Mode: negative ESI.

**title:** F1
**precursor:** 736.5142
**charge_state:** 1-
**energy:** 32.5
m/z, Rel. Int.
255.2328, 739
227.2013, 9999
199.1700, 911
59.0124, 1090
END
Probably PC 28:0, C36H72NO8P, as [M+CH3COO]-. Retention 3.0 min.
Peak formulas, by exact mass: m/z 255.2328 C16H31O2-; m/z 227.2013 C14H27O2-; m/z 199.1700 C12H23O2-

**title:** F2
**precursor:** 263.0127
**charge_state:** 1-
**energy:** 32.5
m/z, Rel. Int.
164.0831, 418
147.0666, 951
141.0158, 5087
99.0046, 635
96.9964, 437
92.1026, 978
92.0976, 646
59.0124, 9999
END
Reads as salt cluster ion (C6H10O7Na3-). Retention 0.3 min.

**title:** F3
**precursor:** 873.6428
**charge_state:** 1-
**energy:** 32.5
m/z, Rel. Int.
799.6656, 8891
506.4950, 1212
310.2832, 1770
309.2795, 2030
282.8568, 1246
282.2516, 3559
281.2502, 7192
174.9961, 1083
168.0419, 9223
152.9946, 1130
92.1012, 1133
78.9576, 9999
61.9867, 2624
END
Ion formula C48H91NO10P-; adduct and structure open. The selected precursor is its M+1 isotope peak. Retention 3.4 min.

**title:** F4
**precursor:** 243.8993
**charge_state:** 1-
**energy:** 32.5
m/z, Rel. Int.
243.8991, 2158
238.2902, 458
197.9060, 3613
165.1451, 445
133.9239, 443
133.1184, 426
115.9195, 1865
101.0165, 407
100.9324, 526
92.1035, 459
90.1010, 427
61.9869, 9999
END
Reads as inorganic or metal-containing ion. A better scan would help confirm this. Retention 2.5 min.

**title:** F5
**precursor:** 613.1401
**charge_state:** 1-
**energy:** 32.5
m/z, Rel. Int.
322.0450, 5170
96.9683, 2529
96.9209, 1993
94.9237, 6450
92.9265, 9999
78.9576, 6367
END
Likely formula C20H31N4O16P ([M-H]-, ion C20H30N4O16P-). Some main peaks are unassigned, so the spectrum may be mixed. The spectrum may be mixed. Retention 0.2 min.

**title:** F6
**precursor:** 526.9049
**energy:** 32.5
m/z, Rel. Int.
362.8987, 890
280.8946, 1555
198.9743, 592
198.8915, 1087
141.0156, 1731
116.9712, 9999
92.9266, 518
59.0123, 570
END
Reads as inorganic or metal-containing ion. The spectrum may be mixed. Retention 0.4 min.

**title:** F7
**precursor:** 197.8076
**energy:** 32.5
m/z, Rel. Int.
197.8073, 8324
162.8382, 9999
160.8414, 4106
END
Reads as inorganic or metal-containing ion. Retention 4.3 min.

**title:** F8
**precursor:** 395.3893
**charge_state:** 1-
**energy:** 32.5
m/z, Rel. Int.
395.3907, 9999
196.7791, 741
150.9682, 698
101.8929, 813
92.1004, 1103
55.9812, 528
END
Best ion formula, uncertain: C26H51O2-. Retention 3.4 min.

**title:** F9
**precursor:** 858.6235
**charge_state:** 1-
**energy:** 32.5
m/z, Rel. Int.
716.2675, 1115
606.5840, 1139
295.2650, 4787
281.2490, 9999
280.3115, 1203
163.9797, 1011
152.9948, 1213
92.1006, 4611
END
Ion formula C47H89NO10P-; adduct and structure open. Retention 3.3 min.

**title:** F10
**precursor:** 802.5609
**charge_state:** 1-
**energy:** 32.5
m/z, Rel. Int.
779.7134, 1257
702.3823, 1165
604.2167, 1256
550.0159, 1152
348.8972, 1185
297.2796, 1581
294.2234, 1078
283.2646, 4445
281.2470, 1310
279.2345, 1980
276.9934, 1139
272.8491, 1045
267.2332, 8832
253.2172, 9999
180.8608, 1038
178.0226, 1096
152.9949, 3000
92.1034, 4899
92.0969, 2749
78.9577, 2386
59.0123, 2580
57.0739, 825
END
Best ion formula, uncertain: C43H81NO10P-. This spectrum alone may not be enough to confirm it. Retention 3.1 min.
Peak formulas, by exact mass: m/z 297.2796 C19H37O2-; m/z 294.2234 C21H28N-; m/z 283.2646 C18H35O2-; m/z 267.2332 C17H31O2-; m/z 253.2172 C16H29O2-; m/z 152.9949 C3H6O5P-
Candidates for C43H82NO10P [M-H]-, with the chance of each: CCCCCCCCC=CCCCCCCCC(=O)OC(COC(=O)CCCCCCCCCCCCCCCCC)COP(=O)(O)OCCNCC(=O)O: 13%; other: 87%

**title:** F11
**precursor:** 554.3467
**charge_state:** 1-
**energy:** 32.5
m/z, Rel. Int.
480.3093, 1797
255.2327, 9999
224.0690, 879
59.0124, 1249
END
Probably LPC 16:0, C24H50NO7P, as [M+CH3COO]-. Retention 2.2 min.
Peak formulas, by exact mass: m/z 480.3093 C23H47NO7P- (loss of C3H6O2); m/z 255.2327 C16H31O2-; m/z 224.0690 C7H15NO5P-

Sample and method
Source: Homo sapiens
Instrument: Thermo Q Exactive Orbitrap
Sample: strain: A375; method: negative ion mode, C18 reversed phase; material: melanoma cells; extract: methanol; chromatography: Reversed phase; Phenomenex Kinetex C18 (30 x 2.1mm,1.7 um)
Dataset: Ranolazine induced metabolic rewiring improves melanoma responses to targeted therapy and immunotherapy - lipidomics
